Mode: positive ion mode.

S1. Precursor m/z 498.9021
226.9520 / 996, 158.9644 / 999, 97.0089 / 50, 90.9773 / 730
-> Reads as salt cluster ion (C7H3O10F6Na6+). RT 481 s. Collision energy 27.5.

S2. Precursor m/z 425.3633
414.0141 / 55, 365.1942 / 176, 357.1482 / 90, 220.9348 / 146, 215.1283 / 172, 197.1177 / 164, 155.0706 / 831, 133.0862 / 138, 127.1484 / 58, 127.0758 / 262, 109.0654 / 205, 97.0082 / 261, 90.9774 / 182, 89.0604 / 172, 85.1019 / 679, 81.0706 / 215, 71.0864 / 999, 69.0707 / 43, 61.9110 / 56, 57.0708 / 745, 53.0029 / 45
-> [M+H]+ of C26H48O4, probably DINCH, CC(C)CCCCCCOC(=O)C1CCCCC1C(=O)OCCCCCCC(C)C. Likely class: Fatty Acyls. RT 482 s. Collision energy 27.5.
Annotated peaks: 53.0029 C3HO+; 57.0708 C4H9+; 69.0707 C5H9+; 71.0864 C5H11+; 81.0706 C6H9+; 85.1019 C6H13+; 109.0654 C7H9O+; 127.0758 C7H11O2+; 127.1484 C9H19+; 155.0706 C8H11O3+; 197.1177 C11H17O3+; 215.1283 C11H19O4+
Candidates for C26H48O4 [M+H]+, with the chance of each: 0.81 DINCH, CC(C)CCCCCCOC(=O)C1CCCCC1C(=O)OCCCCCCC(C)C; 0.19 something else

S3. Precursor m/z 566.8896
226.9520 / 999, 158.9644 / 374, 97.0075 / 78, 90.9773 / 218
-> Likely inorganic or metal-containing ion. RT 482 s. Collision energy 27.5.

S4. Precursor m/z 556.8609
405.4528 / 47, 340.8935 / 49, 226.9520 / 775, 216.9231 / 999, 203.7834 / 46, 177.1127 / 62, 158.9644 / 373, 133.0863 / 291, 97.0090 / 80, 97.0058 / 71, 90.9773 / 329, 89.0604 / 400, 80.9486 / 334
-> Likely inorganic or metal-containing ion. RT 482 s. Collision energy 27.5.

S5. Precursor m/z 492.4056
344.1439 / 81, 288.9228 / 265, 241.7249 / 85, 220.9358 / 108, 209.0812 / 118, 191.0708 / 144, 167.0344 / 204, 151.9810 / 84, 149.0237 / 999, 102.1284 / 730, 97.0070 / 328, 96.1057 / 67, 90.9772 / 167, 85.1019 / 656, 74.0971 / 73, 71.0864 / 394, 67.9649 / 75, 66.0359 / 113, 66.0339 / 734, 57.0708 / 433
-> Ion formula probably C30H54NO4+. RT 483 s. Collision energy 27.5.
Annotated peaks: 57.0708 C4H9+; 71.0864 C5H11+; 85.1019 C6H13+; 149.0237 C8H5O3+; 167.0344 C8H7O4+; 191.0708 C11H11O3+; 209.0812 C11H13O4+

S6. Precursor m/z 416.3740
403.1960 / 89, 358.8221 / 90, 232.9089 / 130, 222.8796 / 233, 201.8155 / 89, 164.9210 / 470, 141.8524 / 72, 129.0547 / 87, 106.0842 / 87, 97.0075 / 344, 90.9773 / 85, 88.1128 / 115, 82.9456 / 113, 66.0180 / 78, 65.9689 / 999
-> Ion formula probably C24H50NO4+. This scan alone may not settle the call. Much of the strong signal is not assigned to this ion. RT 484 s. Collision energy 27.5.

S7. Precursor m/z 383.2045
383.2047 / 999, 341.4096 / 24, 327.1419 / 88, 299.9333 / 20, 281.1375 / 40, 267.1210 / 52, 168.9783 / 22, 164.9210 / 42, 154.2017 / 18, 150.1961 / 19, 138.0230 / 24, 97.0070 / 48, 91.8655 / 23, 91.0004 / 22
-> Ion formula C18H32NaO7+; adduct and structure open. This scan alone may not settle the call. RT 484 s. Collision energy 27.5.

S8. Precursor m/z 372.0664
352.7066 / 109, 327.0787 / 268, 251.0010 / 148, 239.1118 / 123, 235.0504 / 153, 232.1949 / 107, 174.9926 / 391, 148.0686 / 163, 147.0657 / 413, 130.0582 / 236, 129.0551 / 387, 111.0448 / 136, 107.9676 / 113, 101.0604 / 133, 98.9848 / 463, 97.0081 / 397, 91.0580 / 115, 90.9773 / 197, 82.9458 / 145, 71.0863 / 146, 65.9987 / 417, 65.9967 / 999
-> Fragments with one fitting formula: 147.0657 C6H11O4+, 129.0551 C6H9O3+, 101.0604 C5H9O2+. No confident formula. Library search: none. The spectrum may be mixed. RT 484 s. Collision energy 27.5.

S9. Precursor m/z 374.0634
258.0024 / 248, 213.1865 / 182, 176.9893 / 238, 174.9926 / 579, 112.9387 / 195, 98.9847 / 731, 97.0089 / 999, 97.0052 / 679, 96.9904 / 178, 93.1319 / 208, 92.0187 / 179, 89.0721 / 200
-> Likely inorganic or metal-containing ion. This scan alone may not settle the call. RT 484 s. Collision energy 27.5.

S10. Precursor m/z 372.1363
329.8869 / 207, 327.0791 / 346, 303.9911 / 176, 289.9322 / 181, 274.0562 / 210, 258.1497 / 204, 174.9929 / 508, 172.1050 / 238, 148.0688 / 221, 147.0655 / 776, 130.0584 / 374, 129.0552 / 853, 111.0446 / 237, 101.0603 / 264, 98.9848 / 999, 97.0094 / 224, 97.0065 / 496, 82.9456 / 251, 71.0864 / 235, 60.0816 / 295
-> Losses from the precursor: C2H7N to 327.0791. Fragments with one fitting formula: 147.0655 C6H11O4+, 129.0552 C6H9O3+, 111.0446 C6H7O2+, 101.0603 C5H9O2+. Ranked ion formulas (unconfirmed): C20H23NO4P+ 0.39. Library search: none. The spectrum may be mixed. RT 485 s. Collision energy 27.5.

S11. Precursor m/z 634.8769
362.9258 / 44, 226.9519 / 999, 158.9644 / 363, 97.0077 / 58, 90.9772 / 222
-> Likely inorganic or metal-containing ion. RT 485 s. Collision energy 27.5.

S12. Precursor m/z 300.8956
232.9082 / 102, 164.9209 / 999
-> Likely inorganic or metal-containing ion. The spectrum may be mixed. RT 485 s. Collision energy 27.5.

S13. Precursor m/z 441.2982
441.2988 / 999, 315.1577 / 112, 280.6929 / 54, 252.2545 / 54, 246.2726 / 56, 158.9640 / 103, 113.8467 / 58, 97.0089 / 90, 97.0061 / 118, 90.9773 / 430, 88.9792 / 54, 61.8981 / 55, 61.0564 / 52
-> Ion formula C26H42NaO4+; adduct and structure open. RT 485 s. Collision energy 27.5.

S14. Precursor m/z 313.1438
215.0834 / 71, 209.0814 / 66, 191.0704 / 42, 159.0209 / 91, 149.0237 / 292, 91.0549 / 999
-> [M+H]+ of C19H20O4; probably Benzyl butyl phthalate, CCCCOC(=O)c1ccccc1C(=O)OCc1ccccc1 or a near isomer. Likely class: Benzene and substituted derivatives. RT 486 s. Collision energy 27.5.
Annotated peaks: 91.0549 C7H7+; 149.0237 C8H5O3+; 191.0704 C11H11O3+; 209.0814 C11H13O4+
Candidates for C19H20O4 [M+H]+, with the chance of each: 0.83 Benzyl butyl phthalate, CCCCOC(=O)c1ccccc1C(=O)OCc1ccccc1; 0.17 something else

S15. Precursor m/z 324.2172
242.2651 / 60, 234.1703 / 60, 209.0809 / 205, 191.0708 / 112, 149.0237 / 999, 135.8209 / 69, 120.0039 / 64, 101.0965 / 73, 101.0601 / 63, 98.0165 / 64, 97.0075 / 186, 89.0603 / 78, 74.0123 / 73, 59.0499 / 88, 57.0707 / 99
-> Likely formula C18H26O4 ([M+NH4]+, ion C18H30NO4+). Likely class: Benzene and substituted derivatives. RT 486 s. Collision energy 27.5.
Annotated peaks: 57.0707 C4H9+; 59.0499 C3H7O+; 101.0601 C5H9O2+; 101.0965 C6H13O+; 149.0237 C8H5O3+; 209.0809 C11H13O4+; 234.1703 C11H24NO4+ (loss of C7H6)
Candidates for C18H26O4 [M+NH4]+, with the chance of each: 0.16 2-O-heptyl 1-O-propyl benzene-1,2-dicarboxylate, CCCCCCCOC(=O)c1ccccc1C(=O)OCCC; 0.06 CCCOC(=O)c1ccccc1C(=O)OC(C(C)C)C(C)C; 0.05 4-O-heptyl 1-O-propyl benzene-1,4-dicarboxylate, CCCCCCCOC(=O)c1ccc(C(=O)OCCC)cc1; 0.03 3-O-heptyl 1-O-propyl benzene-1,3-dicarboxylate, CCCCCCCOC(=O)c1cccc(C(=O)OCCC)c1; 0.70 something else

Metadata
Organism: Homo sapiens
Acquired on: Thermo Q Exactive Orbitrap
Preparation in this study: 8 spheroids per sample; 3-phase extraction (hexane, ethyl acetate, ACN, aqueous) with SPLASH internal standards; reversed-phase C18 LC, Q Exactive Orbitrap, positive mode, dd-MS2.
Sample metadata: method: ACN phase; reversed phase C18; positive mode; treatment: adipogenic differentiation cocktail; strain: TERT-hWA; time: day 12; material: Adipocyte spheroids; extract: ACN phase
Project: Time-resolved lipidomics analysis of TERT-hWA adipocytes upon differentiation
